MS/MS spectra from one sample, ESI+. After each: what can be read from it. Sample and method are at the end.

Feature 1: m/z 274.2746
88.0771[40](C4H10NO+)  102.0931[32]  106.0861[106](C4H12NO2+)  167.0887[23]
174.1067[21]  203.0869[23]  212.2380[31](C14H30N+ loss of C2H6O2)  217.8949[21]
230.2499[68](C14H32NO+ loss of C2H4O)  255.1629[21]  255.8334[21]  256.2638[249](C16H34NO+ loss of H2O)
257.2702[57]  274.2752[999](C16H36NO2+ (precursor))
Annotation?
Best ion formula, uncertain: C16H36NO2+. tR 318 s.
Candidates, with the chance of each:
- Palmitic acid, CCCCCCCCCCCCCCCC(=O)O as [M+NH4]+ 0.24
- Lauryldiethanolamine, CCCCCCCCCCCCN(CCO)CCO as [M+H]+ 0.10
- something else 0.66

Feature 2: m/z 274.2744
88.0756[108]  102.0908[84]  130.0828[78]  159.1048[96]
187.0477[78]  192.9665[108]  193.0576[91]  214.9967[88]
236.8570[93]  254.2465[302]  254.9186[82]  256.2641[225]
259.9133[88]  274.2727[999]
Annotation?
Best ion formula, uncertain: C16H36NO2+. tR 326 s.

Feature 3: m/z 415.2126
85.0275[48](C4H5O2+)  85.9439[43]  91.0531[142](C7H7+)  91.0690[39]
104.0700[46]  107.0857[144](C8H11+)  115.0534[61](C9H7+)  119.0856[999](C9H11+)
120.0860[147]  130.0579[44]  133.0666[71]  135.0788[125](C9H11O+)
207.0011[48]  281.9602[40]
Identity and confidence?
C24H31O6+; most likely C24H30O6 as [M+H]+. No structure assigned. tR 353 s.

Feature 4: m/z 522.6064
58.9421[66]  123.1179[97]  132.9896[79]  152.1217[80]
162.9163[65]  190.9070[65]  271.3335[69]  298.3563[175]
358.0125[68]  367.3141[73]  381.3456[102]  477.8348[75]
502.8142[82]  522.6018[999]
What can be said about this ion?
Fragments with one fitting formula: 123.1179 C9H15+. tR 583 s.

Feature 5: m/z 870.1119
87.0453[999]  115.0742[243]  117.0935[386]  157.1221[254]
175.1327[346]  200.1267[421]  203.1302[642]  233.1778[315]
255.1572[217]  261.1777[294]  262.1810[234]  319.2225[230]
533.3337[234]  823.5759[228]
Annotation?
Fragments with one fitting formula: 87.0453 C4H7O2+. tR 613 s.

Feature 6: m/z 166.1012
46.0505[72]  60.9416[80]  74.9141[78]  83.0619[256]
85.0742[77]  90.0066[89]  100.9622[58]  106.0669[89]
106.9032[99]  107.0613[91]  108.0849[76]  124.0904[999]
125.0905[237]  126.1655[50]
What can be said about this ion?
Mass differences fit C2H2O to 124.0904. tR 634 s.

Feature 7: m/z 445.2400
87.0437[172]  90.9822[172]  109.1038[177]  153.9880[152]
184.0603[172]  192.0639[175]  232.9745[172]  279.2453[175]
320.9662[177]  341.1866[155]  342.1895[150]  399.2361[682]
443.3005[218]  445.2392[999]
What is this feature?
Mass differences fit CH2O2 to 399.2361. Fragments with one fitting formula: 87.0437 C4H7O2+. tR 791 s.

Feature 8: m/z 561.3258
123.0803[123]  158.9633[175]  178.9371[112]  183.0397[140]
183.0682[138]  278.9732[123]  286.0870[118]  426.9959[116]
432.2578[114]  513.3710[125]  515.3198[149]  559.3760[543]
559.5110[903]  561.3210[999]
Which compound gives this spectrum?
Mass differences fit CH2O2 to 515.3198. tR 793 s.

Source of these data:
Instrument: maXis
Method: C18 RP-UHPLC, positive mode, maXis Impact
Run type: blank
Title: Breast Milk metabolomics - Solvent Screen - take 2
Accession: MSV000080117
